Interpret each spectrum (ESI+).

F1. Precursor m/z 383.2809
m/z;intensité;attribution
89.0555;8;
121.0615;20;
133.0829;8;
147.0792;4;
165.0892;13;C10H13O2+
177.1119;4;
209.1191;7;
233.1901;9;
271.1548;100;C14H23O5+
272.1577;14;
277.2179;5;C18H29O2+
383.2790;10;precursor
Which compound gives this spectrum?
Tentatively Triton X-45(n=4), CC(C)(C)CC(C)(C)c1ccc(OCCOCCOCCOCCO)cc1 or a related isomer (C22H38O5, [M+H]+). Likely class: Benzene and substituted derivatives. Confidence 0.52. tR 7.5 min.
Possible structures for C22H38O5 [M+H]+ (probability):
Triton X-45(n=4), CC(C)(C)CC(C)(C)c1ccc(OCCOCCOCCOCCO)cc1, p=0.44
CCCCCC(C)(C)c1ccc(OCCOCCOCCOCCO)cc1, p=0.04
something else, p=0.52

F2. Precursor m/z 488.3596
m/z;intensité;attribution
89.0560;20;
121.0624;10;
133.0832;18;
165.0898;14;C10H13O2+
177.1104;14;
209.1154;7;C12H17O3+
233.1906;22;
277.2173;21;
359.2089;48;
360.2134;13;
471.3327;100;C26H47O7+ (NH3 lost)
472.3400;31;
473.3376;9;
488.3614;74;precursor
What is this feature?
Likely CC(C)(C)CC(C)(C)c1ccc(OCCOCCOCCOCCOCCOCCO)cc1 (C26H46O7, [M+NH4]+). Likely class: Benzene and substituted derivatives. Confidence 0.76. tR 7.6 min.
Possible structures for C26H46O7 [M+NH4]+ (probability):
CC(C)(C)CC(C)(C)c1ccc(OCCOCCOCCOCCOCCOCCO)cc1, p=0.76
something else, p=0.24

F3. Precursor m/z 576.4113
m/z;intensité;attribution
89.0559;15;
121.0648;6;
133.0836;23;
165.0912;7;C10H13O2+
166.0908;4;
177.1078;4;
209.1174;4;C12H17O3+
233.1891;22;
277.2251;14;
321.2435;5;
447.2618;5;
559.3849;52;C30H55O9+ (NH3 lost)
560.3863;12;
576.4114;100;precursor
Annotation?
Ion formula C30H58NO9+; adduct and structure open. Likely class: Benzene and substituted derivatives. This scan alone may not settle the call. Confidence 0.98. tR 7.5 min.

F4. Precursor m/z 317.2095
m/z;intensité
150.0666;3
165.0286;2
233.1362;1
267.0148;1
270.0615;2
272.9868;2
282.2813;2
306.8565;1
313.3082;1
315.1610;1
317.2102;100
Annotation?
Ion formula probably C18H30NaO3+. Another ion of the same compound would help confirm this. tR 7.4 min.

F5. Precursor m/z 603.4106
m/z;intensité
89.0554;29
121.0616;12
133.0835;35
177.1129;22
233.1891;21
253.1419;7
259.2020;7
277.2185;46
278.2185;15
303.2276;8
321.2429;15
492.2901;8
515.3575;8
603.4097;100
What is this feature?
Ion formula C32H59O10+; adduct and structure open. This scan alone may not settle the call. tR 7.6 min.

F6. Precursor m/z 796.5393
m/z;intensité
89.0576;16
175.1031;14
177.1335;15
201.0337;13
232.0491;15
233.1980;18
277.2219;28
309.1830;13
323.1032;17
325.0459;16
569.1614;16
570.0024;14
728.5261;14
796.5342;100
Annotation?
Ion formula C40H78NO14+; adduct and structure open. This scan alone may not settle the call. tR 7.4 min.

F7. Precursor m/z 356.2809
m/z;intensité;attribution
89.0554;6;
93.0660;3;
121.0622;23;
133.0837;11;
165.0897;21;C10H13O2+
227.1283;100;C12H19O4+
228.1325;11;
331.2998;5;
339.2549;5;C20H35O4+ (NH3 lost)
Identity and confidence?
Ion formula C20H38NO4+; adduct and structure open. This scan alone may not settle the call. Confidence 0.93. tR 7.5 min.

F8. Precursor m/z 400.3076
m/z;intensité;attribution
89.0557;6;
121.0625;15;
133.0838;4;
165.0891;10;C10H13O2+
233.1930;8;
271.1545;100;C14H23O5+
272.1592;15;
277.2158;3;
383.2806;54;C22H39O5+ (NH3 lost)
384.2834;11;
400.3040;6;precursor
Annotation?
[M+NH4]+ of C22H38O5; best candidate, uncertain: Triton X-45(n=4), CC(C)(C)CC(C)(C)c1ccc(OCCOCCOCCOCCO)cc1. Likely class: Benzene and substituted derivatives. Confidence 0.69. tR 7.5 min.
Possible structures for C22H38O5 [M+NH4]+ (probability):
Triton X-45(n=4), CC(C)(C)CC(C)(C)c1ccc(OCCOCCOCCOCCO)cc1, p=0.69
CCCCCC(C)(C)c1ccc(OCCOCCOCCOCCO)cc1, p=0.03
something else, p=0.28

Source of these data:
MS platform: maXis 4G
Study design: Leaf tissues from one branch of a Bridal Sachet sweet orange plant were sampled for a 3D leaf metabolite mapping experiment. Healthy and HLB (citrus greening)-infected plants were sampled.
Run type: blank
Project: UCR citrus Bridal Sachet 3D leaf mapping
Tags: citrus, orange, HLB, greening, leaf
